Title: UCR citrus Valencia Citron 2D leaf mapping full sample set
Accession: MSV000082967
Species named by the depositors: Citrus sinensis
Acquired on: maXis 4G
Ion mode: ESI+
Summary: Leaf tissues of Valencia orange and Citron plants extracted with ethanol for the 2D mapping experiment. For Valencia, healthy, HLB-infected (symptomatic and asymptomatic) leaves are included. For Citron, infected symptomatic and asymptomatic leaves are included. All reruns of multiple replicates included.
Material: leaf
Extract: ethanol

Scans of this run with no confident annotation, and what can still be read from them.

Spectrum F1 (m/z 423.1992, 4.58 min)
peaks = [(221.045,5,"C11H9O5+"),(223.094,100,"C10H16NaO4+"),(224.070,6),(224.098,12),(246.059,5),(247.053,6),(277.986,6),(282.086,8),(310.151,6),(359.180,7,"C19H28NaO5+ loss of CH2O2 + H2O"),(361.171,15),(362.154,6),(383.119,6),(421.108,6)]
Identity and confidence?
Best ion formula, uncertain: C20H32NaO8+. Confidence 0.80.

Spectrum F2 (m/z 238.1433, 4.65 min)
peaks = [(119.085,2),(120.078,2),(121.086,2),(136.109,7),(148.076,2),(178.122,68,"C11H16NO+ loss of C2H4O2"),(179.126,9),(238.144,100,"C13H20NO3+ (precursor)")]
Best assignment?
Likely formula C13H19NO3 ([M+H]+, ion C13H20NO3+). Confidence 0.84.

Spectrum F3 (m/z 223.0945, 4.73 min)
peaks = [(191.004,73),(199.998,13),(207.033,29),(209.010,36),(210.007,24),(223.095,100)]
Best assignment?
Reads as siloxane background ion. A better scan would help confirm this. Confidence 0.93.

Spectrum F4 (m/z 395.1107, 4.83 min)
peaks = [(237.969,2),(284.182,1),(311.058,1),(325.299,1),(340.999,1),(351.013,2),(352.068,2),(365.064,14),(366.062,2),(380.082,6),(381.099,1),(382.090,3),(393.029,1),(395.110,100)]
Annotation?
Likely formula C20H20O7 ([M+Na]+, ion C20H20NaO7+).

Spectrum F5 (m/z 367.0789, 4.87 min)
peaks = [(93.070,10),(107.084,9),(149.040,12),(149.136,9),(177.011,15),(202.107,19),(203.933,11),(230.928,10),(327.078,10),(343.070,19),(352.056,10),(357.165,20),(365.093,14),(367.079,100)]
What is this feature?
Best ion formula, uncertain: C18H16NaO7+. A better scan would help confirm this. Much of the strong signal is not assigned to this ion.

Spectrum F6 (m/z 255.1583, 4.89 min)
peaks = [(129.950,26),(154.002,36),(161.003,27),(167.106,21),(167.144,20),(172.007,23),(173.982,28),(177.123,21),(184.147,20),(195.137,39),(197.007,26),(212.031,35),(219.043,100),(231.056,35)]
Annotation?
Best ion formula, uncertain: C14H23O4+. The call may need more than this one scan. Much of the strong signal is not assigned to this ion.

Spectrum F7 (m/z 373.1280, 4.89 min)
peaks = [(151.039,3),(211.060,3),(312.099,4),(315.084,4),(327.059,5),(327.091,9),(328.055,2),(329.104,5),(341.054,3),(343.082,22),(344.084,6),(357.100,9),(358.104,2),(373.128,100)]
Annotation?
Likely formula C20H20O7 ([M+H]+, ion C20H21O7+).

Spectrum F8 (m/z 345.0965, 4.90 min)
peaks = [(256.073,1),(269.043,2,"C15H9O5+ loss of C3H8O2"),(284.068,9),(285.072,2),(286.045,1),(312.063,8),(313.070,9,"C17H13O6+ loss of CH4O"),(314.076,3),(328.098,2),(329.071,1),(330.073,11),(331.071,2),(343.117,16),(345.097,100,"C18H17O7+ (precursor)")]
Identity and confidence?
Composition C18H17O7+; not identified further. Class: Flavonoids. Confidence 1.00.

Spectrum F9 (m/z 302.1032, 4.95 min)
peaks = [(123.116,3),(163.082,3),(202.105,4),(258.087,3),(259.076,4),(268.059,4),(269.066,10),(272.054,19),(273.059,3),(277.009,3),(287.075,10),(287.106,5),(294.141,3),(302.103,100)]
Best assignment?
Composition C16H16NO5+; not identified further. A better scan would help confirm this.

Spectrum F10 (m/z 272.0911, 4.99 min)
peaks = [(81.068,2),(172.134,3),(190.118,2),(201.077,3),(205.075,3),(214.049,3,"C12H8NO3+ loss of C3H6O"),(216.107,4),(228.060,2),(229.069,4),(235.181,3),(235.734,2),(257.068,25),(258.066,3),(272.091,100,"C15H14NO4+ (precursor)")]
Identity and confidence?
Best ion formula, uncertain: C15H14NO4+. Confidence 0.57.

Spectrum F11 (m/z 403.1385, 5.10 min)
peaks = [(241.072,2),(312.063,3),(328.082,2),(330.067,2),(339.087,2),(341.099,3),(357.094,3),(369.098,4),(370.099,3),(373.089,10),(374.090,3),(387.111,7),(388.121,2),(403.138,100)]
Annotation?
Likely formula C21H22O8 ([M+H]+, ion C21H23O8+).

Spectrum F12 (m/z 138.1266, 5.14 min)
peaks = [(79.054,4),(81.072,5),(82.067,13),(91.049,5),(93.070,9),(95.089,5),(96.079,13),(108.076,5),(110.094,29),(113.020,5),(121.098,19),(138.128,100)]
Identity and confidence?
Composition C9H16N+; not identified further. A better scan would help confirm this.

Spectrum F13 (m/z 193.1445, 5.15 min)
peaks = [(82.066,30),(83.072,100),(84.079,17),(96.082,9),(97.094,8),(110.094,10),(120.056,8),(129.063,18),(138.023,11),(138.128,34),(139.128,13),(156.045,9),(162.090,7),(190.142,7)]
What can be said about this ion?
Low-mass fragments fit 138.128 C9H16N+, 96.082 C6H10N+, 82.066 C5H8N+. Tentative formulas, best first: C10H17N4+, score 0.18.

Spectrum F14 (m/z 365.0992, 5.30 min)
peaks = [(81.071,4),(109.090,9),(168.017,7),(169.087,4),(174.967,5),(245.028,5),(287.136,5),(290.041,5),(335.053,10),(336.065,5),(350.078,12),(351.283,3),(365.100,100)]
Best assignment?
Likely formula C19H18O6 ([M+Na]+, ion C19H18NaO6+).

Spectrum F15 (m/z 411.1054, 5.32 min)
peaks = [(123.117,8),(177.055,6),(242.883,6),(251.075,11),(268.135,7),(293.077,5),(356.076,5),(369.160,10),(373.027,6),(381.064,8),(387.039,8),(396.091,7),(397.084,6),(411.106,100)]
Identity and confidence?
Best ion formula, uncertain: C20H20NaO8+.
